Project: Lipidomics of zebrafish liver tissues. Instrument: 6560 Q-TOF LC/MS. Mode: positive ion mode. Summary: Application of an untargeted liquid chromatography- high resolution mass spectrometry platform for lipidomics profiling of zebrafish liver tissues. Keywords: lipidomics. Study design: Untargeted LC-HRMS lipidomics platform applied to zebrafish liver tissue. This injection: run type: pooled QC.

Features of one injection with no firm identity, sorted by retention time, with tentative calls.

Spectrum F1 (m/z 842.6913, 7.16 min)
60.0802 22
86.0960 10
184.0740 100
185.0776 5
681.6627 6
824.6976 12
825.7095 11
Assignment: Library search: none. Formula: undetermined. By mass alone: 86.0960 C5H12N+, 60.0802 C3H10N+.

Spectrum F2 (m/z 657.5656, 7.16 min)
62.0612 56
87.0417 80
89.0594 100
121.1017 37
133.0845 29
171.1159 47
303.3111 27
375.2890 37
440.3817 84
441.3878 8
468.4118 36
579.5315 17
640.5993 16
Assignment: Ion formula probably C41H78KO3+. This ion alone may not settle the call.

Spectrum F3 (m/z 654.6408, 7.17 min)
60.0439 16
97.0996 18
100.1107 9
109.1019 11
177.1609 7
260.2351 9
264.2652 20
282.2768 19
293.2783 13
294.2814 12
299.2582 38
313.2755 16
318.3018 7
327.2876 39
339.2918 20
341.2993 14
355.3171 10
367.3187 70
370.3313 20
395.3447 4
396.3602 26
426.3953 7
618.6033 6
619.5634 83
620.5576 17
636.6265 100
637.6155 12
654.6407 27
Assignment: Fragments: 636.6265 C41H82NO3+, 327.2876 C20H39O3+. Ion formula probably C41H84NO4+.

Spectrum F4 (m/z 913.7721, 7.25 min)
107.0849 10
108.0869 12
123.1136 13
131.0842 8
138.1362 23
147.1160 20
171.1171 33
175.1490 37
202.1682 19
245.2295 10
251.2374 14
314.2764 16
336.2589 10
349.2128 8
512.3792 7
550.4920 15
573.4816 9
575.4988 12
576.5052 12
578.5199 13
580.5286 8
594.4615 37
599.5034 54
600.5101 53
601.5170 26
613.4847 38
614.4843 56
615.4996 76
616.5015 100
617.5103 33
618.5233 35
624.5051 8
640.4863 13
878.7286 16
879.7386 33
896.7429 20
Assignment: Peaks explained: 617.5103 C39H69O5+, 615.4996 C39H67O5+, 613.4847 C39H65O5+, 599.5034 C39H67O4+, 175.1490 C13H19+, 171.1171 C13H15+. Ion formula probably C61H101O5+.

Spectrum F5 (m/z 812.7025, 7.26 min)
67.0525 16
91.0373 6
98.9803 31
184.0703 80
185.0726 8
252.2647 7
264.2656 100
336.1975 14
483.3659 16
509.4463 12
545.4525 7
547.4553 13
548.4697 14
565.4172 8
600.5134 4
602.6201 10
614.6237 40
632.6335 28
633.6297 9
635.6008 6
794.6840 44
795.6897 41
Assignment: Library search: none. Formula: undetermined. Precursor loses H2O to 794.6840, C6H12O6 to 632.6335.

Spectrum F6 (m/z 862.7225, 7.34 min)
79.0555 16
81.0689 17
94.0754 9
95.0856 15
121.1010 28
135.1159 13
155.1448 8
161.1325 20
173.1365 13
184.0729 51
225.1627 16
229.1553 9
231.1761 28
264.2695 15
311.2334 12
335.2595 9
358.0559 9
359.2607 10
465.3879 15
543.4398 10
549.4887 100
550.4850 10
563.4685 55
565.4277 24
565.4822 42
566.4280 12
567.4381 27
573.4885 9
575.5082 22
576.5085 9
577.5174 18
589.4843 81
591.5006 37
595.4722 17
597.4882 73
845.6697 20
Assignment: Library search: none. Formula: undetermined. By mass alone: 161.1325 C12H17+, 135.1159 C10H15+, 121.1010 C9H13+, 95.0856 C7H11+.

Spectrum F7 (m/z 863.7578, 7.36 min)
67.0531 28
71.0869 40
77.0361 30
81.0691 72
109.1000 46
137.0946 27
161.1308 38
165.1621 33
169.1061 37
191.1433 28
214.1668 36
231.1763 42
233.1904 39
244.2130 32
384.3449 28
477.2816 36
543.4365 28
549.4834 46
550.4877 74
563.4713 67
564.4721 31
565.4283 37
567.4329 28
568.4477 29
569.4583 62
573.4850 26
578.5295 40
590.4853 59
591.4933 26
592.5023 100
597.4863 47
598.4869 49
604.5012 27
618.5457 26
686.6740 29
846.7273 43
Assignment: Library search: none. Formula: undetermined. Precursor loses NH3 to 846.7273. By mass alone: 81.0691 C6H9+.

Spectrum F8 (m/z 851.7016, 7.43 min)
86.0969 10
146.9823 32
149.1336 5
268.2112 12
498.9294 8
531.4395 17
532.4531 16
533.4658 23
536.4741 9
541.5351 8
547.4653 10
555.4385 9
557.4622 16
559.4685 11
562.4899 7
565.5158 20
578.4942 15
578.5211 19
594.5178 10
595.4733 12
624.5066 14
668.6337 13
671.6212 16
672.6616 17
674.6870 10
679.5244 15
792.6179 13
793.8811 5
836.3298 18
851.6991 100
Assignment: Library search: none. Formula: undetermined. Precursor loses C3H9N to 792.6179. By mass alone: 86.0969 C5H12N+. Commonly read as 86.0969 (leucine or isoleucine immonium), though other structures fit.

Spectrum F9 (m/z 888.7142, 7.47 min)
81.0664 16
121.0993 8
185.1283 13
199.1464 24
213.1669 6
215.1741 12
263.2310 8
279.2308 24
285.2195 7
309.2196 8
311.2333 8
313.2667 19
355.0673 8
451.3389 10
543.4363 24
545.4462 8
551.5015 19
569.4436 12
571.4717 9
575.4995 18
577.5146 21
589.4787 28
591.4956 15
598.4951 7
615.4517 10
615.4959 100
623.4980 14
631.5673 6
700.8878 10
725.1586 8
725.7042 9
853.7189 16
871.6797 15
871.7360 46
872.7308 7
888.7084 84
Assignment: Fragment formulas: 615.4959 C39H67O5+, 589.4787 C37H65O5+. Likely formula C57H90O6 ([M+NH4]+, ion C57H94NO6+). Class: Glycerolipids.

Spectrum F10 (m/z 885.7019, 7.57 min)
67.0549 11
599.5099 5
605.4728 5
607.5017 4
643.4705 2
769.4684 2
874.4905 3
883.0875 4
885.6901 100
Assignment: Ion formula probably C53H98KO7+. This ion alone may not settle the call.

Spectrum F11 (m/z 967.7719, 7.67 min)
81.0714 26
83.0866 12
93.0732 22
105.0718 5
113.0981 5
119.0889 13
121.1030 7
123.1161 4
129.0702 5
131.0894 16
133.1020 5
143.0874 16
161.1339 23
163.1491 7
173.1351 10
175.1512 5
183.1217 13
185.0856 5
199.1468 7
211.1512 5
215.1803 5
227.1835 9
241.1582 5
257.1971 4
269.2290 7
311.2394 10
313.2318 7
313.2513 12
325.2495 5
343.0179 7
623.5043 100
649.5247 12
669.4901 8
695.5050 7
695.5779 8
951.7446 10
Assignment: Ion formula probably C63H100NO6+. The selected precursor is its M+1 isotope peak.

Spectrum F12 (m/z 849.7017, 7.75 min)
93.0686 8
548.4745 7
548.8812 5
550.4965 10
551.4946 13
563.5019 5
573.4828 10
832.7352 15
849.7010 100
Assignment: Ion formula probably C55H93O6+. This scan alone may not settle the call.

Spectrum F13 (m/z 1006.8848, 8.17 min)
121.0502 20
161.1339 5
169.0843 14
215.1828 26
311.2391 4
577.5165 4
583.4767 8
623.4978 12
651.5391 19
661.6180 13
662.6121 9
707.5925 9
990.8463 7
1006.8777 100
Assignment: Fragment formulas: 990.8463 C64H112NO6+, 707.5925 C47H79O4+, 577.5165 C37H69O4+, 121.0502 C4H9O4+. The ion is C65H116NO6+. Class: Glycerolipids.

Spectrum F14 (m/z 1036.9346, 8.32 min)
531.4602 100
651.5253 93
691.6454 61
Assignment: Ion formula probably C67H122NO6+.

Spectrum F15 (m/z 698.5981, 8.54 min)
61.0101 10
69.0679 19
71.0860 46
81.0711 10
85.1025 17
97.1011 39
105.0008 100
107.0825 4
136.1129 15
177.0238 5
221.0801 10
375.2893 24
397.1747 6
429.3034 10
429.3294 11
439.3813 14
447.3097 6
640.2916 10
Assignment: Fragments: 375.2893 C24H39O3+, 221.0801 C12H13O4+, 97.1011 C7H13+, 71.0860 C5H11+. Ion formula probably C41H80NO7+.

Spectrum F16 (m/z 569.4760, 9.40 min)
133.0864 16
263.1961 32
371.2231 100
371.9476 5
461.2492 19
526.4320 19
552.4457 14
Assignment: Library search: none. Formula: undetermined. Precursor loses NH3 to 552.4457. By mass alone: 133.0864 C6H13O3+. Commonly read as 133.0864 (polyethylene glycol unit), though other structures fit.
